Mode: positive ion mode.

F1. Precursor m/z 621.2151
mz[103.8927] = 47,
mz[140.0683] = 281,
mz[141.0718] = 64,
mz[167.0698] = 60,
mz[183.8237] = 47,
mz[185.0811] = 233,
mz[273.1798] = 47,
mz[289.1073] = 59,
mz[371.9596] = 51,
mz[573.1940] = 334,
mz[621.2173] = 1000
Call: Composition C28H38NaO14+; not identified further. This scan alone may not settle the call. RT = 2.2 min.
Annotated peaks: 167.0698: C9H11O3+ | 185.0811: C9H13O4+ | 289.1073: C16H17O5+ | 573.1940: C27H34NaO12+ loss of CH4O2 | 621.2173: precursor

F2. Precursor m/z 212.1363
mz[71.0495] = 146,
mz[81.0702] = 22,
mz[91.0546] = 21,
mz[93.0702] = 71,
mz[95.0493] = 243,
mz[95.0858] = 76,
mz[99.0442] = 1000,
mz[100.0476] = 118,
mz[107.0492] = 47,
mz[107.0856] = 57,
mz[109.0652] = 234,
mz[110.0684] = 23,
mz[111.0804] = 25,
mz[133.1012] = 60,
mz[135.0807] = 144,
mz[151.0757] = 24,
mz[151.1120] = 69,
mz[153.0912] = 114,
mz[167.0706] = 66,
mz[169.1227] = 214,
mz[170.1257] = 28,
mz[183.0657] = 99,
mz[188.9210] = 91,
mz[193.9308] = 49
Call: Composition C12H19O3+; not identified further. The selected precursor is its M+1 isotope peak. RT = 2.2 min

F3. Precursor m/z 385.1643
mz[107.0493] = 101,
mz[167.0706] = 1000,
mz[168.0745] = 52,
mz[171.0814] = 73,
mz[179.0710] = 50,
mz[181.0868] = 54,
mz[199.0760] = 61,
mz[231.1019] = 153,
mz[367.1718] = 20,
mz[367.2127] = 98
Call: Ion C22H25O6+, likely [M+H]+ of C22H24O6; structure open. RT = 2.2 min.
Annotated peaks: 107.0493: C7H7O+ | 167.0706: C9H11O3+ | 171.0814: C12H11O+ | 179.0710: C10H11O3+ | 181.0868: C10H13O3+ | 199.0760: C13H11O2+ | 231.1019: C14H15O3+

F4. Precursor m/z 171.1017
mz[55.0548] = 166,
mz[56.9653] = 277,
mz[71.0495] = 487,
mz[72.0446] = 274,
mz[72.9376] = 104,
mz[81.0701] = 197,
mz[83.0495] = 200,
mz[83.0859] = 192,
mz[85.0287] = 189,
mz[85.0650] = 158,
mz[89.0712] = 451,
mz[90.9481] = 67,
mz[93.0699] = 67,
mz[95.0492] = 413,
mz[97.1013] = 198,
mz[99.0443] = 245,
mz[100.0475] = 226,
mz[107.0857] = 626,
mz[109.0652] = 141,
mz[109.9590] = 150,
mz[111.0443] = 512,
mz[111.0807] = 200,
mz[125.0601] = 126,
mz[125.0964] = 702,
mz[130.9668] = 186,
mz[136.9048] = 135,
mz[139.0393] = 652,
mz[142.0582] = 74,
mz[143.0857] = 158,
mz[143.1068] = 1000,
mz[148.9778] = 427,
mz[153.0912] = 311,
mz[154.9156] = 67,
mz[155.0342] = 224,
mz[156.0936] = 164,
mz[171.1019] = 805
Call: Ion C9H15O3+, likely [M+H]+ of C9H14O3; structure open. RT = 2.2 min.
Annotated peaks: 55.0548: C4H7+ | 71.0495: C4H7O+ | 81.0701: C6H9+ loss of C3H6O3 | 83.0495: C5H7O+ loss of C4H8O2 | 83.0859: C6H11+ loss of C3H4O3 | 85.0287: C4H5O2+ loss of C5H10O | 85.0650: C5H9O+ loss of C4H6O2 | 93.0699: C7H9+ loss of C2H6O3 | 95.0492: C6H7O+ loss of C3H8O2 | 97.1013: C7H13+ loss of C2H2O3 | 99.0443: C5H7O2+ loss of C4H8O | 107.0857: C8H11+ loss of CH2O2 + H2O | 109.0652: C7H9O+ loss of C2H6O2 | 111.0443: C6H7O2+ loss of C3H8O | 111.0807: C7H11O+ loss of C2H4O2 | 125.0601: C7H9O2+ loss of C2H6O | 125.0964: C8H13O+ loss of CH2O2 | 143.1068: C8H15O2+ loss of CO | 153.0912: C9H13O2+ loss of H2O | 171.1019: precursor

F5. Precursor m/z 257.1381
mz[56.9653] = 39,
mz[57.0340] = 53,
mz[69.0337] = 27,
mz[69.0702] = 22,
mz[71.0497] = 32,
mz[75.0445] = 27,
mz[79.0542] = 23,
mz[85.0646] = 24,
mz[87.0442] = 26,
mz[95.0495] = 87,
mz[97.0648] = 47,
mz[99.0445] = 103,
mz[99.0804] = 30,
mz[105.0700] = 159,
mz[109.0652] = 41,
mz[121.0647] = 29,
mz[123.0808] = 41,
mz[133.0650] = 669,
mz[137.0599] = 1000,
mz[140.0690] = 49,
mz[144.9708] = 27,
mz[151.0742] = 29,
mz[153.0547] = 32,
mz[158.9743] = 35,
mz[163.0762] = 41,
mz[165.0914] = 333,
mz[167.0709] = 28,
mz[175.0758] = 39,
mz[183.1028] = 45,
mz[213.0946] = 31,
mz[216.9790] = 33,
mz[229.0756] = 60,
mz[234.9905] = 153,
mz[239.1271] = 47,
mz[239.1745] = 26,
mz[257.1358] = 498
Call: [M+H]+ of C13H20O5; best candidate, uncertain: 2-[4-(3-Hydroxypropyl)-2-methoxyphenoxy]-1,3-propanediol, COc1cc(CCCO)ccc1OC(CO)CO. RT = 2.3 min.
Annotated peaks: 57.0340: C3H5O+ | 95.0495: C6H7O+ | 97.0648: C6H9O+ | 99.0445: C5H7O2+ | 105.0700: C8H9+ | 109.0652: C7H9O+ | 123.0808: C8H11O+ | 133.0650: C9H9O+ | 137.0599: C8H9O2+ | 163.0762: C10H11O2+ loss of C3H10O3 | 165.0914: C10H13O2+ loss of C3H8O3 | 183.1028: C10H15O3+ loss of C3H6O2 | 239.1271: C13H19O4+ loss of H2O | 257.1358: precursor
Structure candidates for C13H20O5 [M+H]+, most likely first: 0.62 2-[4-(3-Hydroxypropyl)-2-methoxyphenoxy]-1,3-propanediol, COc1cc(CCCO)ccc1OC(CO)CO | 0.38 not listed

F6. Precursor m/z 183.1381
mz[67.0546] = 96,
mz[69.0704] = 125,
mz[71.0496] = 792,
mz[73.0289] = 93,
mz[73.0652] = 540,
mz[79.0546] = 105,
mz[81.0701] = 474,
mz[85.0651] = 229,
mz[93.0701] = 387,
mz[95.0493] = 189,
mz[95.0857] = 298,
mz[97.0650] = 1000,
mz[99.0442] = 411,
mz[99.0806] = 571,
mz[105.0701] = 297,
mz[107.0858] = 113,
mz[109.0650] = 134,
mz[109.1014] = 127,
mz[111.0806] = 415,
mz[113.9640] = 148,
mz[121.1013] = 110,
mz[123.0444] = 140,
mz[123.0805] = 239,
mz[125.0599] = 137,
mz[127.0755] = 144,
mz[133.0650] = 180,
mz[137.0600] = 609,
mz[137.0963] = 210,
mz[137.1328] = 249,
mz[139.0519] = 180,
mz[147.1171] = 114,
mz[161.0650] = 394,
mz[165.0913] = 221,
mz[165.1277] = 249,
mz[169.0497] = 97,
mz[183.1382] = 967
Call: Ion C11H19O2+, likely [M+H]+ of C11H18O2; structure open. RT = 2.3 min.
Annotated peaks: 67.0546: C5H7+ | 69.0704: C5H9+ | 71.0496: C4H7O+ | 73.0289: C3H5O2+ | 73.0652: C4H9O+ | 79.0546: C6H7+ | 81.0701: C6H9+ | 85.0651: C5H9O+ loss of C6H10O | 93.0701: C7H9+ loss of C4H10O2 | 95.0493: C6H7O+ loss of C5H12O | 95.0857: C7H11+ loss of C4H8O2 | 97.0650: C6H9O+ loss of C5H10O | 99.0442: C5H7O2+ loss of C6H12 | 99.0806: C6H11O+ loss of C5H8O | 105.0701: C8H9+ loss of C3H10O2 | 107.0858: C8H11+ loss of C3H8O2 | 109.0650: C7H9O+ loss of C4H10O | 109.1014: C8H13+ loss of C3H6O2 | 111.0806: C7H11O+ loss of C4H8O | 121.1013: C9H13+ loss of C2H6O2 | 123.0805: C8H11O+ loss of C3H8O | 125.0599: C7H9O2+ loss of C4H10 | 127.0755: C7H11O2+ loss of C4H8 | 137.0963: C9H13O+ loss of C2H6O | 137.1328: C10H17+ loss of CH2O2 | 147.1171: C11H15+ loss of 2 H2O | 165.1277: C11H17O+ loss of H2O | 183.1382: precursor

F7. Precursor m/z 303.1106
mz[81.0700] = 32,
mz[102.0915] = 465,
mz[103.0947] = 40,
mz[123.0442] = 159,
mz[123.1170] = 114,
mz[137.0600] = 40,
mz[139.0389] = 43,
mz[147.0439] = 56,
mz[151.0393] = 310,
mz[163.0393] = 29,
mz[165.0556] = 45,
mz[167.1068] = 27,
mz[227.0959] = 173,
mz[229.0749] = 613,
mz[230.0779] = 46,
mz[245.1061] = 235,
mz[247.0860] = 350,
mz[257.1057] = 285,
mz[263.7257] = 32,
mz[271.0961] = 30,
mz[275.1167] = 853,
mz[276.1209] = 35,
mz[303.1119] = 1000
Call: Losses from the precursor: CO to 275.1167, CH2O2 to 257.1057. Small ions: 123.1170 C9H15+, 123.0442 C7H7O2+, 102.0915 C5H12NO+. No formula scored well. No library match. RT = 2.3 min

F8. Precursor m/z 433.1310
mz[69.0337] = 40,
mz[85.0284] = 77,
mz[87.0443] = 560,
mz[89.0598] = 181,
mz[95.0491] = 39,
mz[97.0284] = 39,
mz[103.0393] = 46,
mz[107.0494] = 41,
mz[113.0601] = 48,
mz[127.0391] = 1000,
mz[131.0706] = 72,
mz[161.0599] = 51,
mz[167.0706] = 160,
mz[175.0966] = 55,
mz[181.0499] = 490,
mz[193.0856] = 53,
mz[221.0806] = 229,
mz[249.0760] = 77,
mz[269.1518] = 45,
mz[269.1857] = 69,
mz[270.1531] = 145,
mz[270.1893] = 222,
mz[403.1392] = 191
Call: Tentatively Licoagroside B, Cc1occc(=O)c1OC1OC(COC(=O)CC(C)(O)CC(=O)O)C(O)C(O)C1O or a related isomer (C18H24O12, [M+H]+). RT = 2.3 min.
Annotated peaks: 69.0337: C4H5O+ | 85.0284: C4H5O2+ | 87.0443: C4H7O2+ | 89.0598: C4H9O2+ | 103.0393: C4H7O3+ | 107.0494: C7H7O+ | 113.0601: C6H9O2+ | 127.0391: C6H7O3+ | 131.0706: C6H11O3+ | 161.0599: C10H9O2+ | 167.0706: C9H11O3+ | 175.0966: C8H15O4+ | 181.0499: C9H9O4+ | 193.0856: C11H13O3+ | 221.0806: C12H13O4+ | 249.0760: C13H13O5+
Structure candidates for C18H24O12 [M+H]+, most likely first: 0.16 Licoagroside B, Cc1occc(=O)c1OC1OC(COC(=O)CC(C)(O)CC(=O)O)C(O)C(O)C1O | 0.84 not listed

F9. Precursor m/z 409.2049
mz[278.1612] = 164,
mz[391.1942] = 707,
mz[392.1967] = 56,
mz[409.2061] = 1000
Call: Losses from the precursor: H2O to 391.1942. No formula scored well. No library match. RT = 2.3 min

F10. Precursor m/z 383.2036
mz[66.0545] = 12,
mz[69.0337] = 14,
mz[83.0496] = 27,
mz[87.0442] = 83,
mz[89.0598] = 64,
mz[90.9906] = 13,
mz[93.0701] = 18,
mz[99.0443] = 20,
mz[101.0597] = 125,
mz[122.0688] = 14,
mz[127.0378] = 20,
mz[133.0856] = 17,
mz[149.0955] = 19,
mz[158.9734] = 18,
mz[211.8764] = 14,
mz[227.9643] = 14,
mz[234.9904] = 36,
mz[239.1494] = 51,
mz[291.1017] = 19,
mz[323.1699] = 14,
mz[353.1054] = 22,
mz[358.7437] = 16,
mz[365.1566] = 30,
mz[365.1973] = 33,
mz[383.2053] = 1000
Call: Ion formula probably C18H32NaO7+. This scan alone may not settle the call. RT = 2.3 min.
Annotated peaks: 69.0337: C4H5O+ | 83.0496: C5H7O+ | 87.0442: C4H7O2+ | 89.0598: C4H9O2+ | 93.0701: C7H9+ | 99.0443: C5H7O2+ | 101.0597: C5H9O2+ | 133.0856: C6H13O3+ | 149.0955: C10H13O+ | 239.1494: C10H23O6+ | 383.2053: precursor

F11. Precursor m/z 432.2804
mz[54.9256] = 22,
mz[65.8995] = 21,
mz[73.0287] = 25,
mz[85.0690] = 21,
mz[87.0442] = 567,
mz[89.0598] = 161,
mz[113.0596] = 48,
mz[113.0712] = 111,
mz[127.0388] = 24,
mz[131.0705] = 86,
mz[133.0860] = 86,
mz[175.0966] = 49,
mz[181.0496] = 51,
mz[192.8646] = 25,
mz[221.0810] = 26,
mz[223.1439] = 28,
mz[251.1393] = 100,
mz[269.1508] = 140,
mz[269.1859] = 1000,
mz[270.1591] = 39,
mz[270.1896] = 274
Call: Ion formula probably C18H42NO10+. RT = 2.3 min

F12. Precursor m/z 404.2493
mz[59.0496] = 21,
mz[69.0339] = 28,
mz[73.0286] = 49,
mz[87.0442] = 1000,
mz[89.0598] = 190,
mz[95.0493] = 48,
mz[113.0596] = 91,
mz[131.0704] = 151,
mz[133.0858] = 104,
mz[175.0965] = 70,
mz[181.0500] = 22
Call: Ion formula probably C16H38NO10+. This ion alone may not settle the call. RT = 2.3 min.
Annotated peaks: 73.0286: C3H5O2+ | 87.0442: C4H7O2+ | 89.0598: C4H9O2+ | 95.0493: C6H7O+ | 113.0596: C6H9O2+ | 131.0704: C6H11O3+ | 133.0858: C6H13O3+ | 175.0965: C8H15O4+

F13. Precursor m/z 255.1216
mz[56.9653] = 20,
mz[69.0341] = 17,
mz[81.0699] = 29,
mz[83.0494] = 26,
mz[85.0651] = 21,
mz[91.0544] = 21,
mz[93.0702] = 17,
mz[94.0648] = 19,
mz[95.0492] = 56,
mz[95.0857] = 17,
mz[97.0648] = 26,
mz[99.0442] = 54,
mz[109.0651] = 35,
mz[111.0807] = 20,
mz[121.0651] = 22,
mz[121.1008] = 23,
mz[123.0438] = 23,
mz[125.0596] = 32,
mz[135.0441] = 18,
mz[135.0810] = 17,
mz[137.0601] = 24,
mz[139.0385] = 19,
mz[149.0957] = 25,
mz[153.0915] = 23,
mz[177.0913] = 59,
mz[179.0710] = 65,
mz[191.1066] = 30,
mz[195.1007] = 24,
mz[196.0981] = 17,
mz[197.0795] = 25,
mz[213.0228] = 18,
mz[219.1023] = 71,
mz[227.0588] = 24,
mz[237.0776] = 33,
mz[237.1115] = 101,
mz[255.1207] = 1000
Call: Losses from the precursor: H2O to 237.1115, C2H4O2 to 195.1007, CH2O2 + H2O to 191.1066, C6H10O5 to 93.0702. Small ions: 135.0810 C9H11O+, 121.1008 C9H13+, 121.0651 C8H9O+, 111.0807 C7H11O+, 109.0651 C7H9O+, 99.0442 C5H7O2+, 97.0648 C6H9O+, 95.0857 C7H11+, 95.0492 C6H7O+, 94.0648 C6H8N+, 93.0702 C7H9+, 91.0544 C7H7+, 85.0651 C5H9O+, 83.0494 C5H7O+, 81.0699 C6H9+, 69.0341 C4H5O+. Commonly read as 91.0544 (benzyl or tropylium), though other structures fit. No formula scored well. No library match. RT = 2.3 min

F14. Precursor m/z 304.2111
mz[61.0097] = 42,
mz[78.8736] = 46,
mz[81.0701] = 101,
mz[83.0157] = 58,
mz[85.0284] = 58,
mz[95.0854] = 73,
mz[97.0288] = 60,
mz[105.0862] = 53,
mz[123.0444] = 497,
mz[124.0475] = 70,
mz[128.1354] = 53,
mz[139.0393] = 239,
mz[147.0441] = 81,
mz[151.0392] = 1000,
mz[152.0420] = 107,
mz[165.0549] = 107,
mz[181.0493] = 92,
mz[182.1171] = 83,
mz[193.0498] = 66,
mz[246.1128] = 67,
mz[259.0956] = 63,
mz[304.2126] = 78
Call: Small ions: 97.0288 C5H5O2+, 95.0854 C7H11+, 85.0284 C4H5O2+, 81.0701 C6H9+. No formula scored well. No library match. RT = 2.4 min

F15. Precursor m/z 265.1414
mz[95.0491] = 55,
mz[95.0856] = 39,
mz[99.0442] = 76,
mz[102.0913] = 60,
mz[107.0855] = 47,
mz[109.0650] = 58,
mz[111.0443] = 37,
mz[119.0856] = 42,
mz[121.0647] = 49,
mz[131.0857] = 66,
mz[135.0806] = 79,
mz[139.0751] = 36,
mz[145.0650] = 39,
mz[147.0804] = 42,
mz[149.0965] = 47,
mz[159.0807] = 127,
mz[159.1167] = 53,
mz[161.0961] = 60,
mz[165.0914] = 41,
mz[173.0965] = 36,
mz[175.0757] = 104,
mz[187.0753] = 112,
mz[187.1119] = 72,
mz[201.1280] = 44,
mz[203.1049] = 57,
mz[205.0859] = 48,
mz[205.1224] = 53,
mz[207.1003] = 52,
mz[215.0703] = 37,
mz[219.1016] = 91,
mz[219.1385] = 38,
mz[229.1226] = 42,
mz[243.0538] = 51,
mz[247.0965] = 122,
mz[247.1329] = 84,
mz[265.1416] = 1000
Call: Ion C13H22NaO4+, likely [M+Na]+ of C13H22O4; structure open. This ion alone may not settle the call. RT = 2.4 min.
Annotated peaks: 95.0491: C6H7O+ | 95.0856: C7H11+ | 99.0442: C5H7O2+ | 107.0855: C8H11+ | 109.0650: C7H9O+ | 111.0443: C6H7O2+ | 119.0856: C9H11+ | 121.0647: C8H9O+ | 131.0857: C10H11+ | 135.0806: C9H11O+ | 139.0751: C8H11O2+ | 145.0650: C10H9O+ | 147.0804: C10H11O+ | 149.0965: C10H13O+ | 159.0807: C11H11O+ | 159.1167: C12H15+ | 161.0961: C11H13O+ | 165.0914: C10H13O2+ | 173.0965: C12H13O+ loss of CH9NaO3 | 187.1119: C13H15O+ loss of H7NaO3 | 203.1049: C11H16NaO2+ loss of C2H6O2 | 205.1224: C13H17O2+ loss of H5NaO2 | 207.1003: C10H16NaO3+ loss of C3H6O | 265.1416: precursor

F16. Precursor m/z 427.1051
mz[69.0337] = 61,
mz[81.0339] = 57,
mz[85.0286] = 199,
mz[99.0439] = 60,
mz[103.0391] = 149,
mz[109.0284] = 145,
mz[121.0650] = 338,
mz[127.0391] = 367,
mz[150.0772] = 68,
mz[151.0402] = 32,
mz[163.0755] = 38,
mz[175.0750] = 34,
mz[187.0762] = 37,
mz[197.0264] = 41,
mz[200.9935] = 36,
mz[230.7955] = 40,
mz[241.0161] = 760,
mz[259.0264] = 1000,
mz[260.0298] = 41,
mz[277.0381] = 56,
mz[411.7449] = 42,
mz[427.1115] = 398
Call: Small ions: 127.0391 C6H7O3+, 121.0650 C8H9O+, 109.0284 C6H5O2+, 103.0391 C4H7O3+, 85.0286 C4H5O2+, 81.0339 C5H5O+, 69.0337 C4H5O+. Formula candidates: C19H23O9S+ (score 0.49, explains 88%). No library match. RT = 2.4 min

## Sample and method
Acquired on: Q Exactive
Run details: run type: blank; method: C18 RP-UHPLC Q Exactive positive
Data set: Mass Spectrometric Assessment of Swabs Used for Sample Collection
